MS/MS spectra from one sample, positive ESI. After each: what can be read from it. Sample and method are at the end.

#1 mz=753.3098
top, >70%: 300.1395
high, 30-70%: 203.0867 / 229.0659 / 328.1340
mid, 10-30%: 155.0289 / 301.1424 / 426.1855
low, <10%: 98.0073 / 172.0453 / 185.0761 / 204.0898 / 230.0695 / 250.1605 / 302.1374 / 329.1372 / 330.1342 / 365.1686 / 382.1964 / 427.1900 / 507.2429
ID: Tentatively CC(C)C(NC(=O)N(C)Cc1csc(C(C)(O)CO)n1)C(=O)NC(Cc1ccccc1)CC(O)C(Cc1ccccc1)NC(=O)OCc1cncs1 (C37H48N6O7S2, [M+H]+). Class: Carboxylic acids and derivatives. (p = 0.63). Observed at 4.9 min.
Peaks:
185.0761 C8H13N2OS+
155.0289 C6H7N2OS+
98.0073 C4H4NS+
Candidates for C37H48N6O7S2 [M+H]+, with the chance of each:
CC(C)C(NC(=O)N(C)Cc1csc(C(C)(O)CO)n1)C(=O)NC(Cc1ccccc1)CC(O)C(Cc1ccccc1)NC(=O)OCc1cncs1: 0.63
CC(C)C(NC(=O)N(C)Cc1csc(C(C)(C)OO)n1)C(=O)NC(Cc1ccccc1)CC(O)C(Cc1ccccc1)NC(=O)OCc1cncs1: 0.08
other: 0.29

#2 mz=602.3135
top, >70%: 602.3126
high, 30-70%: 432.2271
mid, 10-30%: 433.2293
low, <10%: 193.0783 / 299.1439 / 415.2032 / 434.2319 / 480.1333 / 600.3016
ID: Tentatively CC(C)c1nc(CN(C)C(=O)NC(C(=O)NC(Cc2ccccc2)CC(O)C(N)Cc2ccccc2)C(C)C)cs1 (C32H45N5O3S, [M+Na]+). Class: Carboxylic acids and derivatives. (p = 0.68). Observed at 5.1 min.
Candidates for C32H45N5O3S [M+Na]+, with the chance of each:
CC(C)c1nc(CN(C)C(=O)NC(C(=O)NC(Cc2ccccc2)CC(O)C(N)Cc2ccccc2)C(C)C)cs1: 0.68
other: 0.32

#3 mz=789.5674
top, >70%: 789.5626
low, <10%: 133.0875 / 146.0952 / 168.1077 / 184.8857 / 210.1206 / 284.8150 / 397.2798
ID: Best ion formula, uncertain: C48H78NaO7+. A better scan would help confirm this. Observed at 8.8 min.

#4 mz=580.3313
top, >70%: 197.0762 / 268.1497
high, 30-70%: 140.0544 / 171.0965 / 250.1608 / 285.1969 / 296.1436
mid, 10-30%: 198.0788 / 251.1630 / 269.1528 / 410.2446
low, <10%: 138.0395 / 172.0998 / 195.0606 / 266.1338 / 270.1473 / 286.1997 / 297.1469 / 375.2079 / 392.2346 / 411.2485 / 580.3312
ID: Tentatively CC(C)c1nc(CN(C)C(=O)NC(C(=O)NC(Cc2ccccc2)CC(O)C(N)Cc2ccccc2)C(C)C)cs1 or a related isomer (C32H45N5O3S, [M+H]+). (p = 0.52). Observed at 5.0 min.
Peaks:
580.3312 precursor
392.2346 C24H30N3O2+ (C8H16N2OS lost)
375.2079 C24H27N2O2+
197.0762 C9H13N2OS+
195.0606 C9H11N2OS+
171.0965 C8H15N2S+
140.0544 C7H10NS+
Candidates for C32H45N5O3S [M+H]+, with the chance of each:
CC(C)c1nc(CN(C)C(=O)NC(C(=O)NC(Cc2ccccc2)CC(O)C(N)Cc2ccccc2)C(C)C)cs1: 0.48
other: 0.52

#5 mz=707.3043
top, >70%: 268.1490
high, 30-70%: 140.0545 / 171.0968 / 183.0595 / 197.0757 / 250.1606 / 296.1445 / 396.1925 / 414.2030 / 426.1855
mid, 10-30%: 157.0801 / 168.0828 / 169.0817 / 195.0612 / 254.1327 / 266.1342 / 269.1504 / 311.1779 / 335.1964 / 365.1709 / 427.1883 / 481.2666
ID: C36H47N6O5S2+; most likely C36H46N6O5S2 as [M+H]+. No structure assigned. (p = 0.97). Observed at 5.6 min.
Peaks:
197.0757 C9H13N2OS+
195.0612 C9H11N2OS+
183.0595 C8H11N2OS+
171.0968 C8H15N2S+
157.0801 C7H13N2S+
140.0545 C7H10NS+
Candidates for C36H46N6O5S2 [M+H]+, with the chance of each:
CC(C)c1nc(CNC(=O)NC(C(=O)NC(Cc2ccccc2)CC(O)C(Cc2ccccc2)NC(=O)OCc2cncs2)C(C)C)cs1: 0.26
CC(C)c1nc(CN(C)C(=O)NC(C(=O)NC(Cc2ccccc2)CC(O)C(Cc2ccccc2)NC(=O)Oc2cncs2)C(C)C)cs1 (in silico): 0.04
CC(C)c1nc(CNC(=O)NC(C(=O)NC(Cc2ccccc2)C(O)CC(Cc2ccccc2)NC(=O)OCc2cncs2)C(C)C)cs1 (in silico): 0.03
other: 0.67

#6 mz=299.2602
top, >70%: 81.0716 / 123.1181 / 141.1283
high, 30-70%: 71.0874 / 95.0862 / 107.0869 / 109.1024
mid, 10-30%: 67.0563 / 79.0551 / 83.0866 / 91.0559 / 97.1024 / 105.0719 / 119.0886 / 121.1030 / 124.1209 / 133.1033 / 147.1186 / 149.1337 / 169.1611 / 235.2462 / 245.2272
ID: Tentatively 10-Oxooctadecanoic acid, CCCCCCCCC(=O)CCCCCCCCC(=O)O (C18H34O3, [M+H]+). Class: Fatty Acyls. (p = 0.65). Observed at 7.2 min.
Peaks:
245.2272 C18H29+ (3 H2O lost)
235.2462 C17H31+ (CH2O2 + H2O lost)
169.1611 C11H21O+ (C7H14O2 lost)
149.1337 C11H17+ (C7H18O3 lost)
147.1186 C11H15+ (C7H20O3 lost)
141.1283 C9H17O+ (C9H18O2 lost)
133.1033 C10H13+ (C8H22O3 lost)
123.1181 C9H15+ (C9H20O3 lost)
121.1030 C9H13+ (C9H22O3 lost)
109.1024 C8H13+ (C10H22O3 lost)
107.0869 C8H11+ (C10H24O3 lost)
105.0719 C8H9+ (C10H26O3 lost)
97.1024 C7H13+
95.0862 C7H11+
91.0559 C7H7+
83.0866 C6H11+
81.0716 C6H9+
79.0551 C6H7+
71.0874 C5H11+
67.0563 C5H7+
Candidates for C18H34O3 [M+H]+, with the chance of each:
10-Oxooctadecanoic acid, CCCCCCCCC(=O)CCCCCCCCC(=O)O: 0.65
other: 0.35

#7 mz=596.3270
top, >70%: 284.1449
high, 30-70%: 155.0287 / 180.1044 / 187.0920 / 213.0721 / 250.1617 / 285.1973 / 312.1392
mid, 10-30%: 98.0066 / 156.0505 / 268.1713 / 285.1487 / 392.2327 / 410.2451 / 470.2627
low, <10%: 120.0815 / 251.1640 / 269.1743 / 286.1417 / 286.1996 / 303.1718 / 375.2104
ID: Tentatively CC(C)C(NC(=O)N(C)Cc1csc(C(C)(C)O)n1)C(=O)NC(Cc1ccccc1)CC(O)C(N)Cc1ccccc1 or a related isomer (C32H45N5O4S, [M+H]+). (p = 0.52). Observed at 5.3 min.
Peaks:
303.1718 C17H23N2O3+
286.1417 C16H20N3S+
187.0920 C8H15N2OS+
180.1044 C10H14NO2+
156.0505 C7H10NOS+
155.0287 C6H7N2OS+
120.0815 C8H10N+
98.0066 C4H4NS+
Candidates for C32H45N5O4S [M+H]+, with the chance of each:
CC(C)C(NC(=O)N(C)Cc1csc(C(C)(C)O)n1)C(=O)NC(Cc1ccccc1)CC(O)C(N)Cc1ccccc1: 0.34
CC(C)C1=NC(CN(C)C(=O)NC(C(=O)NC(Cc2ccccc2)CC(O)C(N)Cc2ccccc2)C(C)C)=CS1=O: 0.04
CC(C)c1scc(CN(C)C(=O)NC(C(=O)NC(Cc2ccccc2)CC(O)C(N)Cc2ccccc2)C(C)C)[n+]1[O-]: 0.03
other: 0.59

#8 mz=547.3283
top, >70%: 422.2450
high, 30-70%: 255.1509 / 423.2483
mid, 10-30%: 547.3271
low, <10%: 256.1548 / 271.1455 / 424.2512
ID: C32H43N4O4+; most likely C32H42N4O4 as [M+H]+. No structure assigned. Class: Tetrapyrroles and derivatives. (p = 0.80). Observed at 5.1 min.
Peaks:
547.3271 precursor
422.2450 C25H32N3O3+ (C7H11NO lost)
255.1509 C16H19N2O+

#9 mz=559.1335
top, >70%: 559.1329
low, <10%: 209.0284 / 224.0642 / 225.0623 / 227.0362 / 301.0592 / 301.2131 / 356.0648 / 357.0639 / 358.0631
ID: Reads as siloxane background ion. A better scan would help confirm this. (p = 0.92). Observed at 8.2 min.

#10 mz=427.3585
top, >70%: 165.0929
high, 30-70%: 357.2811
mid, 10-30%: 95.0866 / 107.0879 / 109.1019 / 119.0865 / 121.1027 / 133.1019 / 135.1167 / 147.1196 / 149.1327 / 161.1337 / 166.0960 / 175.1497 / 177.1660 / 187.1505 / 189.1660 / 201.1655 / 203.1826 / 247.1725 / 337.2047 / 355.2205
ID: Best ion formula, uncertain: C29H47O2+. (p = 0.82). Observed at 7.2 min.
Peaks:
357.2811 C24H37O2+ (C5H10 lost)
247.1725 C16H23O2+ (C13H24 lost)
203.1826 C15H23+
201.1655 C15H21+
189.1660 C14H21+
187.1505 C14H19+
177.1660 C13H21+
175.1497 C13H19+
165.0929 C10H13O2+
161.1337 C12H17+
149.1327 C11H17+
147.1196 C11H15+
135.1167 C10H15+
133.1019 C10H13+
121.1027 C9H13+
119.0865 C9H11+
109.1019 C8H13+
107.0879 C8H11+
95.0866 C7H11+

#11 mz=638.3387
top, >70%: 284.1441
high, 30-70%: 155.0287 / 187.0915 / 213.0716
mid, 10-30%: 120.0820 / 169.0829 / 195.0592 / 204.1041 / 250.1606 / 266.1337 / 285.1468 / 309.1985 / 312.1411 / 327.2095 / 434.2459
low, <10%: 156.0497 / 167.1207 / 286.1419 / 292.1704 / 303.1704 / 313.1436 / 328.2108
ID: C34H48N5O5S+; most likely C34H47N5O5S as [M+H]+. No structure assigned. Class: Carboxylic acids and derivatives. (p = 0.79). Observed at 4.9 min.
Peaks:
204.1041 C12H14NO2+
187.0915 C8H15N2OS+
167.1207 C9H15N2O+
156.0497 C7H10NOS+
155.0287 C6H7N2OS+
120.0820 C8H10N+
Candidates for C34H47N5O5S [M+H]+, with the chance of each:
CC(=O)NC(Cc1ccccc1)C(O)CC(Cc1ccccc1)NC(=O)C(NC(=O)N(C)Cc1csc(C(C)(C)O)n1)C(C)C (in silico): 0.12
CC(=O)NC(Cc1ccccc1)CC(O)C(Cc1ccccc1)NC(=O)C(NC(=O)N(C)Cc1csc(C(C)(C)O)n1)C(C)C (in silico): 0.04
other: 0.84

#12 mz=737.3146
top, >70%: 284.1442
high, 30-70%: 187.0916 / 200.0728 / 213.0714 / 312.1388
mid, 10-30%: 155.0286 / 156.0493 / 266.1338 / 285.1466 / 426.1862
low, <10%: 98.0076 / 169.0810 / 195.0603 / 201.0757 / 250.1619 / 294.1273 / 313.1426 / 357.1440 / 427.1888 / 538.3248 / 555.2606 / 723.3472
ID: Tentatively Hydroxy Ritonavir, CC(C)C(NC(=O)N(C)Cc1csc(C(C)(C)O)n1)C(=O)NC(Cc1ccccc1)CC(O)C(Cc1ccccc1)NC(=O)OCc1cncs1 (C37H48N6O6S2, [M+H]+). Class: Carboxylic acids and derivatives. (p = 0.66). Observed at 5.2 min.
Peaks:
195.0603 C9H11N2OS+
187.0916 C8H15N2OS+
169.0810 C8H13N2S+
156.0493 C7H10NOS+
155.0286 C6H7N2OS+
98.0076 C4H4NS+
Candidates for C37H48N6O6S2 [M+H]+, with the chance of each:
Hydroxy Ritonavir, CC(C)C(NC(=O)N(C)Cc1csc(C(C)(C)O)n1)C(=O)NC(Cc1ccccc1)CC(O)C(Cc1ccccc1)NC(=O)OCc1cncs1: 0.66
other: 0.34

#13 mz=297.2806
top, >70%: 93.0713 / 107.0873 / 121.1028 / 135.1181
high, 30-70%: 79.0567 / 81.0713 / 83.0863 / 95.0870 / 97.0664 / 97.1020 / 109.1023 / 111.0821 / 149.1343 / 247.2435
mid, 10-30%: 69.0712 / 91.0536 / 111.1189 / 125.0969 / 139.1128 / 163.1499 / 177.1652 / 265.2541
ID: Tentatively the lipid FA 18:1 methyl ester (C19H36O2, [M+H]+). (p = 0.55). Observed at 7.9 min.
Peaks:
265.2541 C18H33O+ (CH4O lost)
247.2435 C18H31+ (CH6O2 lost)
163.1499 C12H19+ (C7H18O2 lost)
149.1343 C11H17+ (C8H20O2 lost)
139.1128 C9H15O+ (C10H22O lost)
135.1181 C10H15+ (C9H22O2 lost)
125.0969 C8H13O+ (C11H24O lost)
121.1028 C9H13+ (C10H24O2 lost)
111.1189 C8H15+ (C11H22O2 lost)
111.0821 C7H11O+ (C12H26O lost)
109.1023 C8H13+ (C11H24O2 lost)
107.0873 C8H11+ (C11H26O2 lost)
97.1020 C7H13+
97.0664 C6H9O+
95.0870 C7H11+
93.0713 C7H9+
91.0536 C7H7+
83.0863 C6H11+
81.0713 C6H9+
79.0567 C6H7+
69.0712 C5H9+

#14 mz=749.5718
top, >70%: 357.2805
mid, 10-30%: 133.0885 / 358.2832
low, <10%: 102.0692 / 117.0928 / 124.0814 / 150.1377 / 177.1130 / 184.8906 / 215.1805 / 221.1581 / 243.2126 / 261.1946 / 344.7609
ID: Best ion formula, uncertain: C48H77O6+. (p = 0.51). Observed at 8.4 min.
Peaks:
357.2805 C24H37O2+
243.2126 C18H27+
221.1581 C14H21O2+
215.1805 C16H23+
117.0928 C6H13O2+

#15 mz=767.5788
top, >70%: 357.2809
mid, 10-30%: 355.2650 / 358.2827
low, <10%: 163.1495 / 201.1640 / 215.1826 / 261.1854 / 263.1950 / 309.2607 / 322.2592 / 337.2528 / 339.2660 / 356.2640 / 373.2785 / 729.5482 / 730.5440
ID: Best ion formula, uncertain: C48H79O7+. A better scan would help confirm this. (p = 0.79). Observed at 8.4 min.
Peaks:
373.2785 C24H37O3+
357.2809 C24H37O2+
355.2650 C24H35O2+
337.2528 C24H33O+
309.2607 C23H33+
215.1826 C16H23+
Candidates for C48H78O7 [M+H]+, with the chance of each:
CC(CCC(=O)OC1CCC2(C)C(C1)CC(O)C1C2CCC2(C)C(C(C)CCC(=O)O)CCC12)C1CCC2C3C(O)CC4CC(O)CCC4(C)C3CCC12C: 0.08
CC(CCC(=O)OC1CCC2(C)C(CCC3C2CC(O)C2(C)C(C(C)CCC(=O)O)CCC32)C1)C1CCC2C3CCC4CC(O)CCC4(C)C3CC(O)C12C: 0.06
other: 0.86

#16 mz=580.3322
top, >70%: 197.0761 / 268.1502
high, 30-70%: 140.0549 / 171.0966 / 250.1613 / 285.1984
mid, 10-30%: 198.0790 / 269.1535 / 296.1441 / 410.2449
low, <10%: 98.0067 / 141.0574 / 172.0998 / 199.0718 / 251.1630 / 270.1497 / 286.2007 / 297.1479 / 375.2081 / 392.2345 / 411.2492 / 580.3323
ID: Tentatively CC(C)c1nc(CN(C)C(=O)NC(C(=O)NC(Cc2ccccc2)CC(O)C(N)Cc2ccccc2)C(C)C)cs1 or a related isomer (C32H45N5O3S, [M+H]+). (p = 0.52). Observed at 6.0 min.
Peaks:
580.3323 precursor
392.2345 C24H30N3O2+ (C8H16N2OS lost)
375.2081 C24H27N2O2+
270.1497 C17H20NO2+
197.0761 C9H13N2OS+
171.0966 C8H15N2S+
140.0549 C7H10NS+
98.0067 C4H4NS+
Candidates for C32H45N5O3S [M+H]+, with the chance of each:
CC(C)c1nc(CN(C)C(=O)NC(C(=O)NC(Cc2ccccc2)CC(O)C(N)Cc2ccccc2)C(C)C)cs1: 0.46
other: 0.54

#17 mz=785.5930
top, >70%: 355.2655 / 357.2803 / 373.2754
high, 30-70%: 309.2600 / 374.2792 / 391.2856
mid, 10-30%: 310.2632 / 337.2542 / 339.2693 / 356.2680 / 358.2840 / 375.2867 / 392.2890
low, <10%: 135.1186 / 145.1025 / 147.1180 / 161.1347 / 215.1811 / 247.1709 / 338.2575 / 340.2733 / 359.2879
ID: Best ion formula, uncertain: C48H81O8+. (p = 0.58). Observed at 5.6 min.
Peaks:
391.2856 C24H39O4+
373.2754 C24H37O3+
357.2803 C24H37O2+
355.2655 C24H35O2+
339.2693 C24H35O+
337.2542 C24H33O+
309.2600 C23H33+
215.1811 C16H23+

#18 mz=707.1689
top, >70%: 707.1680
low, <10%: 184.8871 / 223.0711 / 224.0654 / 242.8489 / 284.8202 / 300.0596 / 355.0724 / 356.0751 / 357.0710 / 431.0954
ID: Reads as siloxane background ion. (p = 0.95). Observed at 9.3 min.

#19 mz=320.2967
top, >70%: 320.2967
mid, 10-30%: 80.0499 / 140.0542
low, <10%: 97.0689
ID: C21H38NO+; most likely C21H38NO as [M]+. No structure assigned. Class: Pyridines and derivatives. A better scan would help confirm this. (p = 0.79). Observed at 5.2 min.
Peaks:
320.2967 precursor
80.0499 C5H6N+
Candidates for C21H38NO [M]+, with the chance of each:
16-pyridin-1-ium-1-ylhexadecan-1-ol, OCCCCCCCCCCCCCCCC[n+]1ccccc1: 0.15
other: 0.85

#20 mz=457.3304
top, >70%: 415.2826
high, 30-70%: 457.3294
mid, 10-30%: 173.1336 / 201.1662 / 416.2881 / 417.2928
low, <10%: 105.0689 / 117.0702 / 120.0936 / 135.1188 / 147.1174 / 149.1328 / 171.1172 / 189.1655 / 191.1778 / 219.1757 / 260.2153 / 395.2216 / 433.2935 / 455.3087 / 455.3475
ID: Best ion formula, uncertain: C27H46NaO4+. A better scan would help confirm this. (p = 0.70). Observed at 5.9 min.
Peaks:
457.3294 precursor
415.2826 C24H40NaO4+ (C3H6 lost)
201.1662 C15H21+
135.1188 C10H15+

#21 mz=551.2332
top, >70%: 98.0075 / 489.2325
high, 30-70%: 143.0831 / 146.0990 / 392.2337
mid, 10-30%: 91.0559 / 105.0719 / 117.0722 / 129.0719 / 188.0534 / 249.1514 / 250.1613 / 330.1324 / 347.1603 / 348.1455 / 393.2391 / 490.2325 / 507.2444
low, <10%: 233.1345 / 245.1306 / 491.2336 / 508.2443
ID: Tentatively CC(C)C1NC(=O)N(C(Cc2ccccc2)CC(O)C(Cc2ccccc2)NC(=O)OCc2cncs2)C1=O (C29H34N4O5S, [M+H]+). (p = 0.68). Observed at 5.4 min.
Peaks:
507.2444 C28H35N4O3S+ (CO2 lost)
489.2325 C28H33N4O2S+ (CH2O3 lost)
348.1455 C22H22NOS+
249.1514 C15H21O3+
245.1306 C14H17N2O2+
146.0990 C10H12N+
143.0831 C6H11N2O2+
129.0719 C10H9+
117.0722 C9H9+
105.0719 C8H9+
98.0075 C4H4NS+
91.0559 C7H7+
Candidates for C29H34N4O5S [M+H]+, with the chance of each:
CC(C)C1NC(=O)N(C(Cc2ccccc2)CC(O)C(Cc2ccccc2)NC(=O)OCc2cncs2)C1=O: 0.68
CC(C)C1NC(=O)N(C(Cc2ccccc2)CC(O)C(Cc2ccccc2)N(Cc2cncs2)C(=O)O)C1=O: 0.05
other: 0.27

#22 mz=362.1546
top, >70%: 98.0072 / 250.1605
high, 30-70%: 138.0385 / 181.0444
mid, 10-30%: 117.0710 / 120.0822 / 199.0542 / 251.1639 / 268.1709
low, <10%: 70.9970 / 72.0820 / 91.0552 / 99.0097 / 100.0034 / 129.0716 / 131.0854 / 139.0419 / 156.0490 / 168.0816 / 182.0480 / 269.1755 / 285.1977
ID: Candidate ion formulas, none certain: C18H24N3O3S+ (96% of fragment height). Top candidate: [M+H]+ of C18H23N3O3S. Under C18H24N3O3S+: fragment formulas: 181.0444 C8H9N2OS+, 156.0490 C7H10NOS+, 138.0385 C7H8NS+, 131.0854 C10H11+, 129.0716 C10H9+, 120.0822 C8H10N+, 117.0710 C9H9+, 98.0072 C4H4NS+, 91.0552 C7H7+, 72.0820 C4H10N+, 70.9970 C3H3S+. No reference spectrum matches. Observed at 5.0 min.

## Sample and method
Species: Homo sapiens
MS platform: maXis
Preparation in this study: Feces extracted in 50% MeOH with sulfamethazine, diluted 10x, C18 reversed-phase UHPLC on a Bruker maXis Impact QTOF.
Extract: 50% methanol
Method: C18 RP-UHPLC, Bruker maXis Impact
Material: feces
Clinical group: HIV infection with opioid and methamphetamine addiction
Treatment: no buffer
Dataset: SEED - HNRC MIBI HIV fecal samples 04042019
Keywords: CMI, SEED, HIV, fecal, Human
Repository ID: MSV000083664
